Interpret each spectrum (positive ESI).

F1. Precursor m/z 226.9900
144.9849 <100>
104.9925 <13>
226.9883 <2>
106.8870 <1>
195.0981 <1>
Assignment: Likely salt cluster ion: C4H7O5Na4+. Estimated probability 0.97. Eluted at 3.2 min.

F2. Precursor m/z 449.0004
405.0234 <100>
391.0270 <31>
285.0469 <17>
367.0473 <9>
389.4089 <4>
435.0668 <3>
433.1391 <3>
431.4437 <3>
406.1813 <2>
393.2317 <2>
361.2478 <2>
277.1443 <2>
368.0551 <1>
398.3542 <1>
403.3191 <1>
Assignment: Likely inorganic or metal-containing ion. A better scan would help confirm this. Estimated probability 0.76. Eluted at 3.2 min.

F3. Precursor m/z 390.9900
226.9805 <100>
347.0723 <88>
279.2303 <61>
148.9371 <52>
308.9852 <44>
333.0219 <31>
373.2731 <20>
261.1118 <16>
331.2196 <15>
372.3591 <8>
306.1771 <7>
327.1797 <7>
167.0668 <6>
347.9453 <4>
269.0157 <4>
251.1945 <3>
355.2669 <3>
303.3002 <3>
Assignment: Likely inorganic or metal-containing ion. A better scan would help confirm this. Estimated probability 0.74. Eluted at 3.3 min.

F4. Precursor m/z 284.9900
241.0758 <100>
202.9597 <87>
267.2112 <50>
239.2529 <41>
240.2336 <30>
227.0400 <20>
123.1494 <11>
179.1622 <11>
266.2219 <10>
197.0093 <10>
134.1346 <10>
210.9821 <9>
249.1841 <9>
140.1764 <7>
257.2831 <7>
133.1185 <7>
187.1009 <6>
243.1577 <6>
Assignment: Likely inorganic or metal-containing ion. A better scan would help confirm this. Estimated probability 0.78. Eluted at 3.3 min.

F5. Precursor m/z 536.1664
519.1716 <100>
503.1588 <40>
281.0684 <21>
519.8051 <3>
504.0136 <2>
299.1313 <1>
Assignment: Likely siloxane background ion. A better scan would help confirm this. Estimated probability 0.93. Eluted at 3.3 min.

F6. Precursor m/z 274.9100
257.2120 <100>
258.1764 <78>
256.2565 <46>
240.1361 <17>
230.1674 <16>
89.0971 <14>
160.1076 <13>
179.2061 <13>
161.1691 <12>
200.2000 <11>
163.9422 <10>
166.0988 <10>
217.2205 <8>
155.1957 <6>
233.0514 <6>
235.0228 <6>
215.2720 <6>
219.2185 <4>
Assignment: No formula scored well. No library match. Eluted at 3.4 min.

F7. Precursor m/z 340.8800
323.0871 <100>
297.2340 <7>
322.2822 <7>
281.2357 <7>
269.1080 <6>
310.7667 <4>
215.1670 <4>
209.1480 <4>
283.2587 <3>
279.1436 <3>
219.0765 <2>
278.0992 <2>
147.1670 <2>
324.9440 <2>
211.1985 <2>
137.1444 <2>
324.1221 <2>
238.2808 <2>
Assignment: Likely inorganic or metal-containing ion. A better scan would help confirm this. Estimated probability 0.78. Eluted at 3.4 min.

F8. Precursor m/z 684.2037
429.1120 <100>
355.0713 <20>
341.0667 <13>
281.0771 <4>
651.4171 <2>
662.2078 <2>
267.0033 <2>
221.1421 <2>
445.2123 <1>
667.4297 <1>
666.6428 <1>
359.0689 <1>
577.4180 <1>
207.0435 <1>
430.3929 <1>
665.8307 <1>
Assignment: Likely siloxane background ion. A better scan would help confirm this. Estimated probability 0.93. Eluted at 3.5 min.

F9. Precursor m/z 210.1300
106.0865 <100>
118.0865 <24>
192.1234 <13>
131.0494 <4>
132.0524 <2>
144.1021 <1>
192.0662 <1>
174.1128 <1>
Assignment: No formula scored well. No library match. Eluted at 3.5 min.

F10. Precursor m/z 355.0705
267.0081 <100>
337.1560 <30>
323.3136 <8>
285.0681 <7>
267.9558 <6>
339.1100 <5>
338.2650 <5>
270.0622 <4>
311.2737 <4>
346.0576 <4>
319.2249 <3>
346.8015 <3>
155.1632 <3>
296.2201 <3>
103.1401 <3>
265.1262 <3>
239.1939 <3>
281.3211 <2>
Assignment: Likely siloxane background ion. A better scan would help confirm this. Estimated probability 0.93. Eluted at 3.6 min.

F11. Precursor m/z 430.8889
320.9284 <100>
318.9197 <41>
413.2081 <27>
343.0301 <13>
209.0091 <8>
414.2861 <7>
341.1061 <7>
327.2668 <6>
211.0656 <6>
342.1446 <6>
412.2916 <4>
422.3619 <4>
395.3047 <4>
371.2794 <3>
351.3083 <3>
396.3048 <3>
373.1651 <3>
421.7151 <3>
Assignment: Likely inorganic or metal-containing ion. A better scan would help confirm this. Estimated probability 0.78. Eluted at 3.7 min.

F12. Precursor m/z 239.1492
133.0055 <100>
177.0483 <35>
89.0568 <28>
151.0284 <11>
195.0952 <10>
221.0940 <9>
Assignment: Ion formula C10H23O6+; adduct and structure open. A better scan would help confirm this. Some main peaks are unassigned, so the spectrum may be mixed. Eluted at 3.7 min.

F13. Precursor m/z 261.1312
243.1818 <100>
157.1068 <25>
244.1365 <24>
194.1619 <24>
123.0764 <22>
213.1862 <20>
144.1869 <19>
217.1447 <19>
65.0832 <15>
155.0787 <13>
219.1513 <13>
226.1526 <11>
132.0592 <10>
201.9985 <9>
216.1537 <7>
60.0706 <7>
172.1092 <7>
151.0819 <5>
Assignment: Tentative composition C10H22NaO6+. Another ion of the same compound would help confirm this. Eluted at 3.8 min.

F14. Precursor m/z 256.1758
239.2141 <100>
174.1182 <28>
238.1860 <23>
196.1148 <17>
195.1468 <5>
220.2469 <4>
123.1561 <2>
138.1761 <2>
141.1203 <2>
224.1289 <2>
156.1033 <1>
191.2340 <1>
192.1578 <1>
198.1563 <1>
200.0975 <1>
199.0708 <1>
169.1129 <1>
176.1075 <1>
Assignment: Tentative composition C10H26NO6+. Another ion of the same compound would help confirm this. Some main peaks are unassigned, so the spectrum may be mixed. Eluted at 3.8 min.

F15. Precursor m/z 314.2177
103.0755 <100> = C5H11O2+
133.0860 <50> = C6H13O3+
147.1016 <24> = C7H15O3+
297.1913 <10> = C13H29O7+ (loss of NH3)
177.1122 <9>
136.0621 <7>
97.0285 <3>
305.1545 <2>
140.1436 <2>
253.1652 <2>
270.1611 <2>
165.1137 <1>
234.7455 <1>
188.8680 <1>
209.1400 <1>
307.9305 <1>
106.8824 <1>
100.9947 <1>
Assignment: Tentatively hexaethylene glycol monomethyl ether, COCCOCCOCCOCCOCCOCCO (C13H28O7, [M+NH4]+). Estimated probability 0.66. Eluted at 3.8 min.
Chance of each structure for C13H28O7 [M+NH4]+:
hexaethylene glycol monomethyl ether, COCCOCCOCCOCCOCCOCCO: 66%
other: 34%

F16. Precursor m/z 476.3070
133.0859 <100> = C6H13O3+
177.1121 <28> = C8H17O4+
459.2788 <6> = C20H43O11+ (loss of NH3)
100.1120 <4>
131.0703 <3>
221.1381 <3>
175.0967 <2>
149.0445 <2>
415.2532 <1>
265.1654 <1>
239.0946 <1>
225.0425 <1>
221.0847 <1>
Assignment: Tentatively decaethylene glycol, OCCOCCOCCOCCOCCOCCOCCOCCOCCOCCO (C20H42O11, [M+NH4]+). Estimated probability 0.57. Eluted at 3.8 min.
Chance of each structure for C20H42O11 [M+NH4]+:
decaethylene glycol, OCCOCCOCCOCCOCCOCCOCCOCCOCCOCCO: 57%
other: 43%

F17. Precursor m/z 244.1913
226.1806 <100> = C13H24NO2+ (loss of H2O)
139.0756 <50>
180.1750 <39> = C12H22N+ (loss of CH2O2 + H2O)
208.1699 <35> = C13H22NO+ (loss of 2 H2O)
140.1435 <33> = C9H18N+
163.1487 <28> = C12H19+ (loss of CH7NO3)
198.1850 <21> = C12H24NO+ (loss of CH2O2)
181.1583 <16> = C12H21O+ (loss of CH5NO2)
167.1550 <14>
226.1431 <9>
111.0805 <9> = C7H11O+
123.1160 <8> = C9H15+
95.0858 <8> = C7H11+
227.1656 <8> = C13H23O3+ (loss of NH3)
123.0809 <8> = C8H11O+
173.1324 <8> = C13H17+ (loss of H9NO3)
124.1126 <8> = C8H14N+
125.0958 <7> = C8H13O+
Assignment: Tentatively N-Undecanoylglycine, CCCCCCCCCCC(=O)NCC(=O)O or a related isomer (C13H25NO3, [M+H]+). Estimated probability 0.70. Eluted at 3.9 min.

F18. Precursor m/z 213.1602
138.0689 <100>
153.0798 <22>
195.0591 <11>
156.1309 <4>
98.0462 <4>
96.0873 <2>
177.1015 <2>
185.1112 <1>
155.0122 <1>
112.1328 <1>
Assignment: Tentative composition C11H21N2O2+. A better scan would help confirm this. Eluted at 3.9 min.

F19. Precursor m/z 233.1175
205.1227 <100> = C13H17O2+ (loss of CO)
149.0600 <82> = C9H9O2+ (loss of C5H8O)
233.1176 <50> = C14H17O3+ (precursor)
121.0286 <4>
177.0915 <1>
Assignment: Tentatively 5-(4-ethoxyphenyl)-3-methyl-5-oxopentanoic acid, CCOc1ccc(C(=O)CC(C)CC(=O)O)cc1 or a related isomer (C14H18O4, [M+H-H2O]+). Likely class: Organooxygen compounds. Estimated probability 0.52. Eluted at 4.0 min.
Chance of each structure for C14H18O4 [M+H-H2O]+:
5-(4-ethoxyphenyl)-3-methyl-5-oxopentanoic acid, CCOc1ccc(C(=O)CC(C)CC(=O)O)cc1: 29%
other: 71%

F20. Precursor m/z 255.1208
195.1382 <100>
181.0837 <30>
255.1205 <29> = C13H19O5+ (precursor)
123.0418 <11>
193.1590 <6>
191.1432 <5>
151.1482 <4>
139.0754 <4> = C8H11O2+
237.1486 <4>
109.1012 <4> = C8H13+
137.0961 <4> = C9H13O+
149.1328 <3>
140.1436 <2>
167.1434 <2>
199.0967 <2>
175.1481 <2>
137.0573 <2>
135.0806 <2>
Assignment: Tentative composition C13H19O5+. The call may need more than this one scan. Estimated probability 0.62. Eluted at 4.0 min.

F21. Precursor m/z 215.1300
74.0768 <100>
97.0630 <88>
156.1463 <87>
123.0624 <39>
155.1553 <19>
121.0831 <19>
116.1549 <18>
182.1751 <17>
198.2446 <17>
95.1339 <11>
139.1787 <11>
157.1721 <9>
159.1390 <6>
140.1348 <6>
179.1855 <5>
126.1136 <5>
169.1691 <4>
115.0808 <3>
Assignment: Fragments with one fitting formula: 159.1390 C9H19O2+. No formula scored well. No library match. Eluted at 4.1 min.

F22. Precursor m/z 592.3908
133.0860 <100> = C6H13O3+
177.1122 <24> = C8H17O4+
99.0806 <16> = C6H11O+
187.1326 <15> = C10H19O3+
143.1067 <13> = C8H15O2+
100.1117 <7>
131.0695 <5> = C6H11O3+
215.1750 <4>
239.1478 <4>
151.0976 <3>
106.8879 <3>
195.1245 <3>
532.0303 <3>
347.1031 <3>
420.4269 <3>
Assignment: Tentative composition C26H58NO13+. Estimated probability 0.62. Eluted at 4.1 min.
Chance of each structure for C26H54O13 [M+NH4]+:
OCCOCCOCCOCCOCCOCCCCOCCOCCOCCOCCOCCOCCO: 15%
other: 85%

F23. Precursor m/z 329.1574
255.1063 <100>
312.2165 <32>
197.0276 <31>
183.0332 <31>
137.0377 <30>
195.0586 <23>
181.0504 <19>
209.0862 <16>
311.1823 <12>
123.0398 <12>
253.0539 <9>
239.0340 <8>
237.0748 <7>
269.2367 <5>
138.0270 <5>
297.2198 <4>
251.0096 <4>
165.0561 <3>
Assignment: Tentative composition C14H26NaO7+. A better scan would help confirm this. Some main peaks are unassigned, so the spectrum may be mixed. Eluted at 4.1 min.

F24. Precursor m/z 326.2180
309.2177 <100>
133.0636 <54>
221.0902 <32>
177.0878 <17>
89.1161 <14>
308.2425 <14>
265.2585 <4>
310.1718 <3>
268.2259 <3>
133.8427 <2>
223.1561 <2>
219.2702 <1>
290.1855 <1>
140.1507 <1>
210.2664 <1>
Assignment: Ion formula C14H32NO7+; adduct and structure open. A better scan would help confirm this. Some main peaks are unassigned, so the spectrum may be mixed. Eluted at 4.2 min.

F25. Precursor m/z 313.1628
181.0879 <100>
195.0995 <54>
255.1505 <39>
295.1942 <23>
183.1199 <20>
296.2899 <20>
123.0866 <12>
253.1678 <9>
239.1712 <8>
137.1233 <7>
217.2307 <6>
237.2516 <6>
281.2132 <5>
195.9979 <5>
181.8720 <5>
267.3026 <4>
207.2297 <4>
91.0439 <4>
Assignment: Tentative composition C14H26NaO6+. A better scan would help confirm this. Some main peaks are unassigned, so the spectrum may be mixed. Eluted at 4.2 min.

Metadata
Sample origin: Homo sapiens
MS platform: LTQ Orbitrap Velos
Time: 36 h
Method: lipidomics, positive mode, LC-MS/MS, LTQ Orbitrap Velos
Treatment: icMERS-CoV infection
Material: primary human airway epithelial cells
Extract: MPLEx chloroform/methanol, lipid phase
Data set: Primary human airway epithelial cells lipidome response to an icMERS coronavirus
